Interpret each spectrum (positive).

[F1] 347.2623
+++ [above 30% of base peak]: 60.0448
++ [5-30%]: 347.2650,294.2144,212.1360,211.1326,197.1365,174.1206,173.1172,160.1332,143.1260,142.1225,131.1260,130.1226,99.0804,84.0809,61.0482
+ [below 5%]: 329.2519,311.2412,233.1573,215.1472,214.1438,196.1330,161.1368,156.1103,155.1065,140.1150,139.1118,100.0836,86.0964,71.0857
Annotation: Fragments with one fitting formula: 173.1172 C9H17O3+, 142.1225 C8H16NO+, 130.1226 C7H16NO+, 99.0804 C6H11O+, 84.0809 C5H10N+, 60.0448 C2H6NO+. No confident formula. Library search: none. Eluted at 219 s.

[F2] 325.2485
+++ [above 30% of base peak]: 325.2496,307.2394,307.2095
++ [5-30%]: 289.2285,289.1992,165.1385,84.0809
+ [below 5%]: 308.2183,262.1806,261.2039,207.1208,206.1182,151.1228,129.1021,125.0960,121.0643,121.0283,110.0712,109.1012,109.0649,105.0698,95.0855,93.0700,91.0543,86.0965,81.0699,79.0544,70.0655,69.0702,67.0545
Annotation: C18H33N2O3+; most likely C18H32N2O3 as [M+H]+. No structure assigned. Eluted at 221 s.

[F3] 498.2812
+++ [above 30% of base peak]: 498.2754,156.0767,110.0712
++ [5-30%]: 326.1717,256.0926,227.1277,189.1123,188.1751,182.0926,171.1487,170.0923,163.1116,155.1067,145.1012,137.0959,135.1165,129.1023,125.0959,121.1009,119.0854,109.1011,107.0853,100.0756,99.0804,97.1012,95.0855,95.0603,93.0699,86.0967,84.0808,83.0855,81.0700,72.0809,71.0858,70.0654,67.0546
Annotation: Formula candidates: C24H40N3O8+ (100% of fragment height). Top candidate: [M+H]+ of C24H39N3O8. If C24H40N3O8+: fragments: 326.1717 C15H24N3O5+, 256.0926 C10H14N3O5+, 227.1277 C12H19O4+, 189.1123 C9H17O4+, 188.1751 C9H22N3O+, 182.0926 C8H12N3O2+, 171.1487 C9H19N2O+, 170.0923 C7H12N3O2+, 163.1116 C11H15O+, 156.0767 C6H10N3O2+, 155.1067 C9H15O2+, 145.1012 C11H13+, 137.0959 C9H13O+, 135.1165 C10H15+, 129.1023 C6H13N2O+, 125.0959 C8H13O+, 119.0854 C9H11+, 110.0712 C5H8N3+, 109.1011 C8H13+, 107.0853 C8H11+, 100.0756 C5H10NO+, 99.0804 C6H11O+, 97.1012 C7H13+, 95.0855 C7H11+, 95.0603 C5H7N2+, 93.0699 C7H9+, 86.0967 C5H12N+, 84.0808 C5H10N+, 83.0855 C6H11+, 81.0700 C6H9+, 72.0809 C4H10N+, 71.0858 C5H11+, 70.0654 C4H8N+, 67.0546 C5H7+. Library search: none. Eluted at 222 s.

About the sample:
Source given for the study: environmental samples
Acquired on: Q Exactive
Method: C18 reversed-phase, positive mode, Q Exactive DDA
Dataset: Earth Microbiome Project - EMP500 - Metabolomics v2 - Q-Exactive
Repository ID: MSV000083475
